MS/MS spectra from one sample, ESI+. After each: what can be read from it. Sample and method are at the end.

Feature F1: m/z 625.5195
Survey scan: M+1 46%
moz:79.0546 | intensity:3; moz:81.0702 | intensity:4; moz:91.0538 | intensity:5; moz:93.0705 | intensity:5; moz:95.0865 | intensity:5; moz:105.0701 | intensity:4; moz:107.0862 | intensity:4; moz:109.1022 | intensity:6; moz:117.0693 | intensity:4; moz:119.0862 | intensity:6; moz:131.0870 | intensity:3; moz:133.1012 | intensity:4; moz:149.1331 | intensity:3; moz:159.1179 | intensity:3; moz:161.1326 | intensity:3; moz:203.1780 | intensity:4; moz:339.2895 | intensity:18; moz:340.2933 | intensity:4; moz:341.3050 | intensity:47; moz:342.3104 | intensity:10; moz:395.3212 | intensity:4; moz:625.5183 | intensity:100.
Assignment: Tentative formulas, best first: C41H69O4+ (score 0.44, explains 93%). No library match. RT 808 s. Energy setting: 15.

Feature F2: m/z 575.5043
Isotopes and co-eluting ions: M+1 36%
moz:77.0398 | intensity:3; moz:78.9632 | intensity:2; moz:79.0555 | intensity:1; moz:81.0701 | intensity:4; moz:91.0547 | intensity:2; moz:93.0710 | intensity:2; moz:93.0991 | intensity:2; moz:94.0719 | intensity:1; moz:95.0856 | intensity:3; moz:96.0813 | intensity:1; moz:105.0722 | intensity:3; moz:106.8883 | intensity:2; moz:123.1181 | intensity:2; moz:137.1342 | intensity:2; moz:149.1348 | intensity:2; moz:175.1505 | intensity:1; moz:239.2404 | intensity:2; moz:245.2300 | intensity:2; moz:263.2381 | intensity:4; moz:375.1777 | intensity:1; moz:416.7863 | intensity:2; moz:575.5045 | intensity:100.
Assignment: No formula scored well. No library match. RT 808 s. Energy setting: 15.

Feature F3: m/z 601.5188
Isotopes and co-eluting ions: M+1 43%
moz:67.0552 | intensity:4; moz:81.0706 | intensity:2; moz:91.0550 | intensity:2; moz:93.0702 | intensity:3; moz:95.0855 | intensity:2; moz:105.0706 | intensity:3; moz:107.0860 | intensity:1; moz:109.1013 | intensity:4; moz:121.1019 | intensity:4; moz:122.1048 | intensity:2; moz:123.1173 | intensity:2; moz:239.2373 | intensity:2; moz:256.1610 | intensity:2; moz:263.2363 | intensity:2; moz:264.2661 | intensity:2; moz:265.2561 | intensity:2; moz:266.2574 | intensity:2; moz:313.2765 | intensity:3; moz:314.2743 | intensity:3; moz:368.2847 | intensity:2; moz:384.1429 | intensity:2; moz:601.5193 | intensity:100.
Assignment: Ion formula probably C39H69O4+. RT 809 s. Energy setting: 15.
Peak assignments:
- 601.5193 precursor
- 263.2363 C18H31O+
- 239.2373 C16H31O+
- 123.1173 C9H15+
- 121.1019 C9H13+
- 109.1013 C8H13+
- 107.0860 C8H11+
- 105.0706 C8H9+
- 95.0855 C7H11+
- 93.0702 C7H9+
- 91.0550 C7H7+
- 81.0706 C6H9+
- 67.0552 C5H7+

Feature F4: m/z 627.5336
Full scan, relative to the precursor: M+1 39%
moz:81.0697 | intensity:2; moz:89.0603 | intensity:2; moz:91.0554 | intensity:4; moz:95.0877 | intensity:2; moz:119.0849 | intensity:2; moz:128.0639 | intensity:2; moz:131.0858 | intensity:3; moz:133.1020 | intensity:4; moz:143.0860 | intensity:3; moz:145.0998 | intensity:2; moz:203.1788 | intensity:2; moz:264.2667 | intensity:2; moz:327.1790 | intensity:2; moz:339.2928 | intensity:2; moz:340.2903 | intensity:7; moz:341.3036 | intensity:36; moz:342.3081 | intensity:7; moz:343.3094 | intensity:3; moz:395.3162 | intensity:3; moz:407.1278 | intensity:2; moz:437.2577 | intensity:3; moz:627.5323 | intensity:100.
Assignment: Ion formula probably C41H71O4+. RT 809 s. Energy setting: 15.
Peak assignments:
- 627.5323 precursor
- 395.3162 C24H43O4+
- 341.3036 C21H41O3+
- 203.1788 C15H23+
- 145.0998 C11H13+
- 143.0860 C11H11+
- 133.1020 C10H13+
- 131.0858 C10H11+
- 119.0849 C9H11+
- 91.0554 C7H7+
- 81.0697 C6H9+

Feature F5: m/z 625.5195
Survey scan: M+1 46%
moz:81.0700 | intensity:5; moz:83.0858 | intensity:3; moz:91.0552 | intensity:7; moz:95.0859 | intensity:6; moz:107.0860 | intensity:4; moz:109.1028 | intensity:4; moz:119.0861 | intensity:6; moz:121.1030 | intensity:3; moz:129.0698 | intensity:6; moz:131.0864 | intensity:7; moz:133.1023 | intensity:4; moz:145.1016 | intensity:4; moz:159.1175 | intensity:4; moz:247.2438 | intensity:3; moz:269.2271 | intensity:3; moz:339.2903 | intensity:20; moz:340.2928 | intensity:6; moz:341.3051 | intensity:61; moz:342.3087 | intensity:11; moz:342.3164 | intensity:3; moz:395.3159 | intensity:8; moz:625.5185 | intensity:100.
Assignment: Tentative formulas, best first: C41H69O4+ (score 0.39, explains 93%). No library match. RT 809 s. Energy setting: 15.

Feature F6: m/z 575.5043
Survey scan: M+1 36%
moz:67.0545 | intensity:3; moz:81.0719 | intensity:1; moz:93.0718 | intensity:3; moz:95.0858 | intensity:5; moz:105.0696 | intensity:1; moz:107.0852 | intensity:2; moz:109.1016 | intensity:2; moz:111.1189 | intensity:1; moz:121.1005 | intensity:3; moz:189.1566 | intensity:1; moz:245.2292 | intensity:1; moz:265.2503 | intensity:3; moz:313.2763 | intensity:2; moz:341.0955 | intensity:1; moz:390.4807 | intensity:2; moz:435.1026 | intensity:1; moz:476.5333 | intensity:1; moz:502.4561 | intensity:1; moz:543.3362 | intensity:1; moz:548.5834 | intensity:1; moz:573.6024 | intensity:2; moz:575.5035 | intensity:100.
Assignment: No formula scored well. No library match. RT 809 s. Energy setting: 15.

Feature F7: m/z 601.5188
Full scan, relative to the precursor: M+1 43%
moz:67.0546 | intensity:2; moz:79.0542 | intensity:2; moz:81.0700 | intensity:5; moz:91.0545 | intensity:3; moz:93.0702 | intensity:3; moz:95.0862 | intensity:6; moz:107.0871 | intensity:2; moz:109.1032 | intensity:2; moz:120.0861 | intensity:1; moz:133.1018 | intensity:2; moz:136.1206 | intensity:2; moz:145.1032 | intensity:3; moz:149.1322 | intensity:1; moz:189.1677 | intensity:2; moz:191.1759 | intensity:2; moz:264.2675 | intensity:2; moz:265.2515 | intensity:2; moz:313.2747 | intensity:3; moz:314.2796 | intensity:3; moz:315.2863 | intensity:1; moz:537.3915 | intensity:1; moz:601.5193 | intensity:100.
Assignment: No formula scored well. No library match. RT 810 s. Energy setting: 15.

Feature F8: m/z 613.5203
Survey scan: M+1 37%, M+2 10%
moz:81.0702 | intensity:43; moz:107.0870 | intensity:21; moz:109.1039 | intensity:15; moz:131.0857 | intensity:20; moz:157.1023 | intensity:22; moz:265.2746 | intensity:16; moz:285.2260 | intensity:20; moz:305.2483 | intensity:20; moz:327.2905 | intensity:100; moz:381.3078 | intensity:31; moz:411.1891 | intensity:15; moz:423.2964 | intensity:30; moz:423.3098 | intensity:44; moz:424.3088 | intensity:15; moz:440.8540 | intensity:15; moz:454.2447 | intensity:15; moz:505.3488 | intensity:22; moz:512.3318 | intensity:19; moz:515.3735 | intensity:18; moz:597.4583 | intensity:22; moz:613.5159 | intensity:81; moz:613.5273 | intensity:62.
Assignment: No formula scored well. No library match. RT 810 s. Energy setting: 15.

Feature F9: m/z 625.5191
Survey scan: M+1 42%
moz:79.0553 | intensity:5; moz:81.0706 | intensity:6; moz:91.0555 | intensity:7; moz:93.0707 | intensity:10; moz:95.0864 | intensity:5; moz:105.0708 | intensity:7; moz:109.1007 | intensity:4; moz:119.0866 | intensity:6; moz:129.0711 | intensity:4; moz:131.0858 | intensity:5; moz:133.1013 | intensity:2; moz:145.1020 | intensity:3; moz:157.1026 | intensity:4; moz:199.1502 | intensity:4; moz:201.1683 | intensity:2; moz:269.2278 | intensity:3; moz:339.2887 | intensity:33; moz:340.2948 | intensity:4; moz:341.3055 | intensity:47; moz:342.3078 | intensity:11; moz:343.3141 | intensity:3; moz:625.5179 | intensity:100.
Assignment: Ion formula probably C41H69O4+. The call may need more than this one scan. RT 810 s. Energy setting: 15.
Peak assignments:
- 625.5179 precursor
- 341.3055 C21H41O3+
- 339.2887 C21H39O3+
- 269.2278 C20H29+
- 145.1020 C11H13+
- 133.1013 C10H13+
- 131.0858 C10H11+
- 129.0711 C10H9+
- 119.0866 C9H11+
- 109.1007 C8H13+
- 105.0708 C8H9+
- 95.0864 C7H11+
- 93.0707 C7H9+
- 91.0555 C7H7+
- 81.0706 C6H9+
- 79.0553 C6H7+

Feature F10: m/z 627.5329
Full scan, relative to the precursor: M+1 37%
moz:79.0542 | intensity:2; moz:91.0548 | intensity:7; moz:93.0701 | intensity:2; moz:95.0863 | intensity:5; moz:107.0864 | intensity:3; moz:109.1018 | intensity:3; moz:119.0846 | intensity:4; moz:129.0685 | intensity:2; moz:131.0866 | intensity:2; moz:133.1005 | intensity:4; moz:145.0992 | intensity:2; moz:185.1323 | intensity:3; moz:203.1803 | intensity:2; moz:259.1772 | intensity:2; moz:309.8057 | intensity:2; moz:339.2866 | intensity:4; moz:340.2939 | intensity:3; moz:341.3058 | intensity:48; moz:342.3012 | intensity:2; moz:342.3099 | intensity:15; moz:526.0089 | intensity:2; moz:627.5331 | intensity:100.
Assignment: Ion formula probably C41H71O4+. RT 810 s. Energy setting: 15.
Peak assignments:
- 627.5331 precursor
- 341.3058 C21H41O3+
- 339.2866 C21H39O3+
- 203.1803 C15H23+
- 185.1323 C14H17+
- 145.0992 C11H13+
- 133.1005 C10H13+
- 131.0866 C10H11+
- 129.0685 C10H9+
- 119.0846 C9H11+
- 109.1018 C8H13+
- 107.0864 C8H11+
- 95.0863 C7H11+
- 93.0701 C7H9+
- 91.0548 C7H7+
- 79.0542 C6H7+

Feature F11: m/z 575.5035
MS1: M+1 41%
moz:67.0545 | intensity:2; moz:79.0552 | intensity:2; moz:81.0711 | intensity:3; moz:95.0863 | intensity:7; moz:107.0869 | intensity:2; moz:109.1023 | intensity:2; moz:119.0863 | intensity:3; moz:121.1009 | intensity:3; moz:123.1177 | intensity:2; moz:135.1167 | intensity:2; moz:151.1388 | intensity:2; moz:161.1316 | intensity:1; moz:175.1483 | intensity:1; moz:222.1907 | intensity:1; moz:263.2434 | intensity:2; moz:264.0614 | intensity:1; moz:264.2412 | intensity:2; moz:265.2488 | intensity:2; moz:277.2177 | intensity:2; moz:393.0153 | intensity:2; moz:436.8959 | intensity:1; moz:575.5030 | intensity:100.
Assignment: Ion formula probably C37H67O4+. The call may need more than this one scan. RT 810 s. Energy setting: 15.
Peak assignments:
- 575.5030 precursor
- 277.2177 C18H29O2+
- 265.2488 C18H33O+
- 175.1483 C13H19+
- 161.1316 C12H17+
- 135.1167 C10H15+
- 123.1177 C9H15+
- 121.1009 C9H13+
- 119.0863 C9H11+
- 109.1023 C8H13+
- 107.0869 C8H11+
- 95.0863 C7H11+
- 81.0711 C6H9+
- 79.0552 C6H7+
- 67.0545 C5H7+

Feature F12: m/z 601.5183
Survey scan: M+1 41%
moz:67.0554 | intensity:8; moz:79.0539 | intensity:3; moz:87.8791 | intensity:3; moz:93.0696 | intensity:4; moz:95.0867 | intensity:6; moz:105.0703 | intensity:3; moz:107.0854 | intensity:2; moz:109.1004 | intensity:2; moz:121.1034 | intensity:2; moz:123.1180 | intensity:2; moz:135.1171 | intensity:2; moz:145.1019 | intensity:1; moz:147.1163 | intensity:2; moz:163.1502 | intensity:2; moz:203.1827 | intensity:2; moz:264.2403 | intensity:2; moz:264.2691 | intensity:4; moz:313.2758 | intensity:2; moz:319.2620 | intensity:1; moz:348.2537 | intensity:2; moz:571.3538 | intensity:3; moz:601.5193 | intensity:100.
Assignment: No formula scored well. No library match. RT 811 s. Energy setting: 15.

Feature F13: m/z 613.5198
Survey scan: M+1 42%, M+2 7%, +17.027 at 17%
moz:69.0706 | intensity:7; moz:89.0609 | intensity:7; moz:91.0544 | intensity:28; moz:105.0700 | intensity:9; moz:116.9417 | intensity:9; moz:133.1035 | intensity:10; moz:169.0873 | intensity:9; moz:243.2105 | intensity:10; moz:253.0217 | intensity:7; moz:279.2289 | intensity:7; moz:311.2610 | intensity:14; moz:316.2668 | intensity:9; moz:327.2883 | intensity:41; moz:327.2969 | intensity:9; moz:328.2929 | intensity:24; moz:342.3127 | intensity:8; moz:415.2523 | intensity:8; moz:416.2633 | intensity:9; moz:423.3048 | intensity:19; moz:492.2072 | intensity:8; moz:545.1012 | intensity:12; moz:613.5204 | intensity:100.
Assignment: No formula scored well. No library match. RT 811 s. Energy setting: 15.

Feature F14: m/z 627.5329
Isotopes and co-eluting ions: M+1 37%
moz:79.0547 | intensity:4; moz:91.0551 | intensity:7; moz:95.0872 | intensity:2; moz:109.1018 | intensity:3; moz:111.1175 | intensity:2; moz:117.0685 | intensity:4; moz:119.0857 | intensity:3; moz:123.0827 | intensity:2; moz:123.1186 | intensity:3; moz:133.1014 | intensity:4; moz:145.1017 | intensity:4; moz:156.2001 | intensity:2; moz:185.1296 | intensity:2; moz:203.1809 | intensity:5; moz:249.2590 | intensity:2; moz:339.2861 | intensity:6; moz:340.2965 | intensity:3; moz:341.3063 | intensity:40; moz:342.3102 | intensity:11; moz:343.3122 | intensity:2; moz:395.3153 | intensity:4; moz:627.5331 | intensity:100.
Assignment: Ion formula probably C41H71O4+. RT 811 s. Energy setting: 15.
Peak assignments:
- 627.5331 precursor
- 395.3153 C24H43O4+
- 341.3063 C21H41O3+
- 339.2861 C21H39O3+
- 249.2590 C18H33+
- 203.1809 C15H23+
- 185.1296 C14H17+
- 145.1017 C11H13+
- 133.1014 C10H13+
- 119.0857 C9H11+
- 117.0685 C9H9+
- 111.1175 C8H15+
- 109.1018 C8H13+
- 91.0551 C7H7+
- 79.0547 C6H7+

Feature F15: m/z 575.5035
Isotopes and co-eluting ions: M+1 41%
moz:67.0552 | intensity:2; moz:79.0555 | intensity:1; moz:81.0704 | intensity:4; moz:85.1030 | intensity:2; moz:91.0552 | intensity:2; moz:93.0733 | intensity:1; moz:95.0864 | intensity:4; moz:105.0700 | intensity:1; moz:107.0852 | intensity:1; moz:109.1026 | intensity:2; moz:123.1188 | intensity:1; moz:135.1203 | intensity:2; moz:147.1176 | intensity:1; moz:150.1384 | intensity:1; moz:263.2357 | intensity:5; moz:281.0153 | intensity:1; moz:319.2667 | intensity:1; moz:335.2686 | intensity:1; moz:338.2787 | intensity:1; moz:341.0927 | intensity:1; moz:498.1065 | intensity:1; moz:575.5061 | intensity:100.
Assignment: Ion formula probably C37H67O4+. The call may need more than this one scan. RT 811 s. Energy setting: 15.
Peak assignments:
- 575.5061 precursor
- 263.2357 C18H31O+
- 147.1176 C11H15+
- 109.1026 C8H13+
- 107.0852 C8H11+
- 105.0700 C8H9+
- 95.0864 C7H11+
- 91.0552 C7H7+
- 81.0704 C6H9+
- 79.0555 C6H7+
- 67.0552 C5H7+

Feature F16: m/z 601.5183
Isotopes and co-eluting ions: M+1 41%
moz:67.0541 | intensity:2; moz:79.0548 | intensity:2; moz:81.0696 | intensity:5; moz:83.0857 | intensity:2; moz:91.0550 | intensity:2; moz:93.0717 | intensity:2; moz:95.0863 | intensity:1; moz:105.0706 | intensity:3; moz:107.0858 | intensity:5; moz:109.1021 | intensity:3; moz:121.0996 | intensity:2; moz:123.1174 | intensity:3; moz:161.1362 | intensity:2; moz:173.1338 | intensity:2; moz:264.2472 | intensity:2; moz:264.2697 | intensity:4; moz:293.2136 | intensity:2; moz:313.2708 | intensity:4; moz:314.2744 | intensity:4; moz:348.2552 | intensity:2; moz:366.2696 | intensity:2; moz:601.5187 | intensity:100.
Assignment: No formula scored well. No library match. RT 812 s. Energy setting: 15.

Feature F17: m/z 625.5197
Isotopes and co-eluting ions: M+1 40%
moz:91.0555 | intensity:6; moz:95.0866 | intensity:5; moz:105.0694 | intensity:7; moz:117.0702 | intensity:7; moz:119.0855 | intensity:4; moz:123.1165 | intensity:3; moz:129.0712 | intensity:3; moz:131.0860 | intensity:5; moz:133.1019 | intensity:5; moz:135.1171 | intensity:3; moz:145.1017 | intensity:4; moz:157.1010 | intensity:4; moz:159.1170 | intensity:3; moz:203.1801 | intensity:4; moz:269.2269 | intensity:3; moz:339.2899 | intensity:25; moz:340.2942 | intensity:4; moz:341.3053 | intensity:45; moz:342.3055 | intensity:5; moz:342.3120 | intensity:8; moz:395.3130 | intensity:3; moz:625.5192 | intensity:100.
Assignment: Tentative formulas, best first: C41H69O4+ (score 0.39, explains 95%). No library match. RT 812 s. Energy setting: 15.

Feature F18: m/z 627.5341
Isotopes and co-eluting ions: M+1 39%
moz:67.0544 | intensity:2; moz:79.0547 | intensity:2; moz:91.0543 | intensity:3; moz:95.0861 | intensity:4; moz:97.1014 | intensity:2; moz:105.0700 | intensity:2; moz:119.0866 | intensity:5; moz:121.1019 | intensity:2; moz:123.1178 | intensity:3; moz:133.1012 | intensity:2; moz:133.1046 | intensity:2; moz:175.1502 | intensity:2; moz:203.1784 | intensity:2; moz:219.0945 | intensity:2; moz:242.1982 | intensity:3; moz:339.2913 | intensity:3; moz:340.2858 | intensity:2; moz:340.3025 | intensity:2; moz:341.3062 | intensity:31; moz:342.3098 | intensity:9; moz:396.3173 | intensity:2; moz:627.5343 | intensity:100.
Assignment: Ion formula probably C41H71O4+. RT 812 s. Energy setting: 15.
Peak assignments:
- 627.5343 precursor
- 341.3062 C21H41O3+
- 339.2913 C21H39O3+
- 203.1784 C15H23+
- 133.1012 C10H13+
- 123.1178 C9H15+
- 121.1019 C9H13+
- 119.0866 C9H11+
- 105.0700 C8H9+
- 97.1014 C7H13+
- 95.0861 C7H11+
- 91.0543 C7H7+
- 79.0547 C6H7+
- 67.0544 C5H7+

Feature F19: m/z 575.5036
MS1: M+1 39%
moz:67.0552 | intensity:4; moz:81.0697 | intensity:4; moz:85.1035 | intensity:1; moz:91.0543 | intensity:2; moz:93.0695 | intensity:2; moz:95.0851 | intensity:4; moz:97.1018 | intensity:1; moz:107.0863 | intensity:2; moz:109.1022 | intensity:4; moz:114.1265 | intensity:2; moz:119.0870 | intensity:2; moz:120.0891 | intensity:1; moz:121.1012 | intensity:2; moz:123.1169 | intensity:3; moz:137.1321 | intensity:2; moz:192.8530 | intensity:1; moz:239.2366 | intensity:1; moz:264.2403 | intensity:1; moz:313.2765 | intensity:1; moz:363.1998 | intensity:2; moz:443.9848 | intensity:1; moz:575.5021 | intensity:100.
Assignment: Ion formula probably C37H67O4+. RT 812 s. Energy setting: 15.
Peak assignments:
- 575.5021 precursor
- 239.2366 C16H31O+
- 137.1321 C10H17+
- 123.1169 C9H15+
- 121.1012 C9H13+
- 109.1022 C8H13+
- 107.0863 C8H11+
- 97.1018 C7H13+
- 95.0851 C7H11+
- 93.0695 C7H9+
- 91.0543 C7H7+
- 81.0697 C6H9+
- 67.0552 C5H7+

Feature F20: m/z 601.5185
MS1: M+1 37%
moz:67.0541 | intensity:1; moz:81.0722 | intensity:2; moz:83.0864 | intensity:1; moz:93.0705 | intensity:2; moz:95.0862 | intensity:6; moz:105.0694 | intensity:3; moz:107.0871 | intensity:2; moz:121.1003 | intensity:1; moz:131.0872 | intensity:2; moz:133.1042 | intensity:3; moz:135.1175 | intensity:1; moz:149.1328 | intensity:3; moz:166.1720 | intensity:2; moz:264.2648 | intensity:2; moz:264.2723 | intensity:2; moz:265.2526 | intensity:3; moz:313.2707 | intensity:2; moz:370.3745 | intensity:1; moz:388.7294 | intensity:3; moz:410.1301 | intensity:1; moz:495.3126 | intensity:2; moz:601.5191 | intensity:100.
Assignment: Ion formula probably C39H69O4+. RT 813 s. Energy setting: 15.

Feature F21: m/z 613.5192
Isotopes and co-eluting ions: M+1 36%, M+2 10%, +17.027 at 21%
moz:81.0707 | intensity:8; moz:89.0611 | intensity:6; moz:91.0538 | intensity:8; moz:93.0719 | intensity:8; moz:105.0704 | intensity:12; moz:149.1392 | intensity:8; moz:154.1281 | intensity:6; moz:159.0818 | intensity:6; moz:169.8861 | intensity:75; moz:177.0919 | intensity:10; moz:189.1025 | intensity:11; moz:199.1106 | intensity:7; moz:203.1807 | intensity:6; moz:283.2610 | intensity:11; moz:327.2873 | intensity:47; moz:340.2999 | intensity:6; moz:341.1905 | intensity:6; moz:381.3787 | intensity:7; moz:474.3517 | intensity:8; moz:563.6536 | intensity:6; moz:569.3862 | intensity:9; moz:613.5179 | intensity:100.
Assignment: No formula scored well. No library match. RT 813 s. Energy setting: 15.

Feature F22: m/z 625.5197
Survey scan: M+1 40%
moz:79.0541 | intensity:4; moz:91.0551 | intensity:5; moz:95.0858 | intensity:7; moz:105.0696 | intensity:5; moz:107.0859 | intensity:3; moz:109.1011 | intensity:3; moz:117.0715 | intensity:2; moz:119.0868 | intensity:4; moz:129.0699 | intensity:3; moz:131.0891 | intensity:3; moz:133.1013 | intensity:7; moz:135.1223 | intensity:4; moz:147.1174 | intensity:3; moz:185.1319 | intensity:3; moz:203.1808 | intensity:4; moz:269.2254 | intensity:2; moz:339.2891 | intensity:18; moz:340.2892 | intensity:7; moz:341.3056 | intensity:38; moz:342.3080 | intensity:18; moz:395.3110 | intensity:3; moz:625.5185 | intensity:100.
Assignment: No formula scored well. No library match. RT 813 s. Energy setting: 15.

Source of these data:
Mass spectrometer: Waters SYNAPT G2-S
